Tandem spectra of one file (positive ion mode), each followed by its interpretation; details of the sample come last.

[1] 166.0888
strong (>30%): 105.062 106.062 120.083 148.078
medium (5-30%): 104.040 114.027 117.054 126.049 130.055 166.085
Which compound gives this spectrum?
Precursor loses H2O to 148.078, CH2O2 to 120.083. RT 8.0 min.

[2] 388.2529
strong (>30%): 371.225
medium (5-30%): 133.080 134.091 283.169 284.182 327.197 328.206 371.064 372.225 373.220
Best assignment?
[M+NH4]+ of C16H34O9, probably Octaethylene glycol, OCCOCCOCCOCCOCCOCCOCCOCCO. A better scan would help confirm this. RT 6.7 min.
Candidates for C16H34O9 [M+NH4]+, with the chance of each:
  Octaethylene glycol, OCCOCCOCCOCCOCCOCCOCCOCCO (0.78)
  none of these (0.22)
Annotated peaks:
  284.182 C15H26NO4+
  327.197 C14H31O8+ from *OCCOCCOCCOCCOCCOCCOCCO
  371.225 C16H35O9+ loss of NH3
  372.225 C15H34NO9+ loss of CH4

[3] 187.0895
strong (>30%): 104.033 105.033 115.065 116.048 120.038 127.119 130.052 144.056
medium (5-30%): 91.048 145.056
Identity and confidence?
Unassigned. RT 8.1 min.

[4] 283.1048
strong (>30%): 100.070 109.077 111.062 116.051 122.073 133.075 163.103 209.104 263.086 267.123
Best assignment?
Precursor loses C2H2O3 to 209.104. Fragments with one fitting formula: 109.077 C6H9N2+. RT 7.4 min.

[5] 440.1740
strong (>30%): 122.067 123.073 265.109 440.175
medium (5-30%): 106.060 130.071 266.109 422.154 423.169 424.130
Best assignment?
Unassigned. RT 8.1 min.

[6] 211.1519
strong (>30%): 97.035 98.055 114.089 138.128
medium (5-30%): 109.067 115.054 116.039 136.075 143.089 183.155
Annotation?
Precursor loses CO to 183.155, C5H8 to 143.089. RT 7.9 min.

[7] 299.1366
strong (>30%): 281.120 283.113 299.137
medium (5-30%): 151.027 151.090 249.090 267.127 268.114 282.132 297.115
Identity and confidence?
Best ion formula, uncertain: C17H19N2O3+. A better scan would help confirm this. RT 7.9 min.

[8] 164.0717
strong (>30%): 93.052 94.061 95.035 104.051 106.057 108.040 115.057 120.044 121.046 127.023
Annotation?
Best ion formula, uncertain: C9H10NO2+. A better scan would help confirm this. Some main peaks are unassigned, so the spectrum may be mixed. RT 6.6 min.

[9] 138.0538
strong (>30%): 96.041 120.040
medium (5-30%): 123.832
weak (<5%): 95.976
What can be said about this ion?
The ion is C7H8NO2+. A better scan would help confirm this. Some main peaks are unassigned, so the spectrum may be mixed. RT 6.0 min.

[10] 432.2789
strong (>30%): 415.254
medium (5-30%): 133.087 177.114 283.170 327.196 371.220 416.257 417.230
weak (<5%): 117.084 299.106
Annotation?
Best ion formula, uncertain: C18H42NO10+. RT 7.2 min.
Annotated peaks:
  327.196 C14H31O8+
  415.254 C18H39O10+ loss of NH3

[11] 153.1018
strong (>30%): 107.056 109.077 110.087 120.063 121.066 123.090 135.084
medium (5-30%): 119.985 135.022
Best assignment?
Precursor loses CH2O to 123.090. Fragments with one fitting formula: 109.077 C6H9N2+. RT 6.3 min.

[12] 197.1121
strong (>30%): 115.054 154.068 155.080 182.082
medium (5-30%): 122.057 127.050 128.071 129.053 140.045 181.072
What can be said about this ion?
No confident match or formula. RT 7.9 min.

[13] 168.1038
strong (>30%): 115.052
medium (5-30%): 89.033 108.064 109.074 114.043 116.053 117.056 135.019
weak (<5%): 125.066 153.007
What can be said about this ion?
Best ion formula, uncertain: C9H14NO2+. A better scan would help confirm this. Some main peaks are unassigned, so the spectrum may be mixed. RT 6.9 min.

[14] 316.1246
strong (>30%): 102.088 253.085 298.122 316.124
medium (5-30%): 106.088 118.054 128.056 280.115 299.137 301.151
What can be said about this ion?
Unassigned. RT 6.6 min.

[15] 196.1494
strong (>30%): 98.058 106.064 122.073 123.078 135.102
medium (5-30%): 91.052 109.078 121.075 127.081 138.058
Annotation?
No confident match or formula. RT 6.1 min.

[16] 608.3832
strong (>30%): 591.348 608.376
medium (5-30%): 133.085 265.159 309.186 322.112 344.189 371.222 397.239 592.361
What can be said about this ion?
Best ion formula, uncertain: C26H58NO14+. RT 8.6 min.

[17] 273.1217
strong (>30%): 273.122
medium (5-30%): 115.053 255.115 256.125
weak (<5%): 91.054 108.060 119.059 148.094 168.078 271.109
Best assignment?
Best ion formula, uncertain: C15H17N2O3+. A better scan would help confirm this. RT 6.0 min.

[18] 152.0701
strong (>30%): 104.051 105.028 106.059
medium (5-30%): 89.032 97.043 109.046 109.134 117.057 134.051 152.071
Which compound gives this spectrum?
The ion is C8H10NO2+. A better scan would help confirm this. Some main peaks are unassigned, so the spectrum may be mixed. RT 8.6 min.

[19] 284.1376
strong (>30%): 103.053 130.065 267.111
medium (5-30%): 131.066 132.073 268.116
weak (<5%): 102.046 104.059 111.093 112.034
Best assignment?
[M+H]+ of C16H17N3O2; a weak lead is cyclo(L-Trp-L-Pro), O=C1NC(Cc2c[nH]c3ccccc23)C(=O)N2CCCC12 or something close to it. RT 8.6 min.
Candidates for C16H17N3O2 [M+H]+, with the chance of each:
  cyclo(L-Trp-L-Pro), O=C1NC(Cc2c[nH]c3ccccc23)C(=O)N2CCCC12 (0.38)
  none of these (0.62)
Annotated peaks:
  103.053 C8H7+
  111.093 C6H11N2+
  130.065 C9H8N+
  267.111 C16H15N2O2+ loss of NH3

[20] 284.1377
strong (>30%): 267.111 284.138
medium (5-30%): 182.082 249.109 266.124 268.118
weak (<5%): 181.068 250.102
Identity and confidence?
Likely metal adduct ion. RT 6.5 min.

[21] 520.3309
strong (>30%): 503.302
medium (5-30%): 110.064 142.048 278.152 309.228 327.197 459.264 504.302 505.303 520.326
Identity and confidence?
Best ion formula, uncertain: C22H50NO12+. A better scan would help confirm this. RT 8.0 min.
Annotated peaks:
  278.152 C19H20NO+
  309.228 C15H33O6+
  327.197 C14H31O8+
  503.302 C22H47O12+ loss of NH3
  504.302 C21H46NO12+ loss of CH4
  520.326 precursor

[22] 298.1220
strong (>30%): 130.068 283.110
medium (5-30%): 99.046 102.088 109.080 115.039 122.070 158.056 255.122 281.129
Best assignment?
Candidate ion formulas, none certain: C13H20N3O3S+ (score 0.11, explains 62%). RT 6.7 min.

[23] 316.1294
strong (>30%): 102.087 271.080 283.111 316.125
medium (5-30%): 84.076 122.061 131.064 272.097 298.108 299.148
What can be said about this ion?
Ion C16H18N3O4+, likely [M+H]+ of C16H17N3O4; structure open. RT 7.3 min.

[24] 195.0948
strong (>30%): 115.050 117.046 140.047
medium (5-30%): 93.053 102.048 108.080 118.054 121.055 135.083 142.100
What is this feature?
Precursor loses C6H6 to 117.046. Fragments with one fitting formula: 93.053 C3H9O3+. RT 7.2 min.

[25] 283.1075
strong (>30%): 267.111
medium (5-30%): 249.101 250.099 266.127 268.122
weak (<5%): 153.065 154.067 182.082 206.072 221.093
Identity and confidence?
Best ion formula, uncertain: C14H16N2NaO3+. This ion alone may not settle the call. RT 6.7 min.

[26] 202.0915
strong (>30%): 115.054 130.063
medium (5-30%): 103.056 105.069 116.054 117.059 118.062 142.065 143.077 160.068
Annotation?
Candidate ion formulas, none certain: C9H16NO2S+ (score 0.43, explains 56%). RT 6.9 min.

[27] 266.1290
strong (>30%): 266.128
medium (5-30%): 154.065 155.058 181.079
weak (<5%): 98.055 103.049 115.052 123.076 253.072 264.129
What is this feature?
Best ion formula, uncertain: C16H16N3O+. RT 7.7 min.
Candidates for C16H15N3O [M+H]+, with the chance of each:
  CC(C)NC(=O)c1ccc(C#Cc2ccncc2)cn1 (0.14)
  none of these (0.86)
Annotated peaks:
  115.052 C9H7+
  154.065 C11H8N+
  155.058 C10H7N2+
  266.128 precursor

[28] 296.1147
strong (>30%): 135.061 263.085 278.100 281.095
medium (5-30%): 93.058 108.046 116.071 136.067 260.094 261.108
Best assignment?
Precursor loses 2 H2O to 260.094. Fragments with one fitting formula: 116.071 C5H10NO2+. RT 7.1 min.

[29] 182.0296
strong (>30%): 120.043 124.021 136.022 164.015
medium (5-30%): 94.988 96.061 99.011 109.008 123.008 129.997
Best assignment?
Precursor loses CH2O2 to 136.022. RT 8.5 min.

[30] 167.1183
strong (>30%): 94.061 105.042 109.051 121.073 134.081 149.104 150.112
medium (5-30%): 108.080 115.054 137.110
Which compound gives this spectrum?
Ion C9H15N2O+, likely [M+H]+ of C9H14N2O; structure open. Some main peaks are unassigned, so the spectrum may be mixed. RT 7.4 min.

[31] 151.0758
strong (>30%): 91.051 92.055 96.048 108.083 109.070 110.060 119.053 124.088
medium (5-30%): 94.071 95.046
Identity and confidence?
Ion C9H11O2+, likely [M+H]+ of C9H10O2; structure open. Some main peaks are unassigned, so the spectrum may be mixed. RT 6.9 min.

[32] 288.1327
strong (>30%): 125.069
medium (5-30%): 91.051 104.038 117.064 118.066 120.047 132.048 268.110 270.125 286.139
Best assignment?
Best ion formula, uncertain: C15H18N3O3+. A better scan would help confirm this. RT 8.4 min.
Annotated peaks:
  91.051 C2H7N2O2+
  117.064 C4H9N2O2+
  118.066 C8H8N+
  125.069 C6H9N2O+
  270.125 C15H16N3O2+ loss of H2O

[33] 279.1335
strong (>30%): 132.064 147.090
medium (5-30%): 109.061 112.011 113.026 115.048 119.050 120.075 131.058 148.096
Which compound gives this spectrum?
[M+H]+ of C14H18N2O4, probably alpha-ribazole, Cc1cc2ncn(C3OC(CO)C(O)C3O)c2cc1C. Class: Nucleoside and nucleotide analogues. RT 5.6 min.
Candidates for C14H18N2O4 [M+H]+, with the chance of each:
  alpha-ribazole, Cc1cc2ncn(C3OC(CO)C(O)C3O)c2cc1C (0.77)
  none of these (0.23)
Annotated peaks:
  109.061 C2H9N2O3+
  115.048 C4H7N2O2+
  119.050 C8H7O+
  132.064 C5H10NO3+
  147.090 C9H11N2+ from *n1cnc2cc(C)c(C)cc21
  148.096 C6H14NO3+

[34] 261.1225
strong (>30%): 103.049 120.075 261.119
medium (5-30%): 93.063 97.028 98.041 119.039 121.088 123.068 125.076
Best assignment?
Best ion formula, uncertain: C14H17N2O3+. A better scan would help confirm this. RT 7.3 min.

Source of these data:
Organism or sample type: Bacteria (unidentified marine isolate)
MS platform: micrOTOF-Q II
Preparation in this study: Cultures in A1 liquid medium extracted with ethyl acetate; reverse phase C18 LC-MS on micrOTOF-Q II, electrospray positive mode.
Insecticidal activity class: C
Material: bacterial culture extract
Medium: A1 liquid medium
Extract: ethyl acetate
Method: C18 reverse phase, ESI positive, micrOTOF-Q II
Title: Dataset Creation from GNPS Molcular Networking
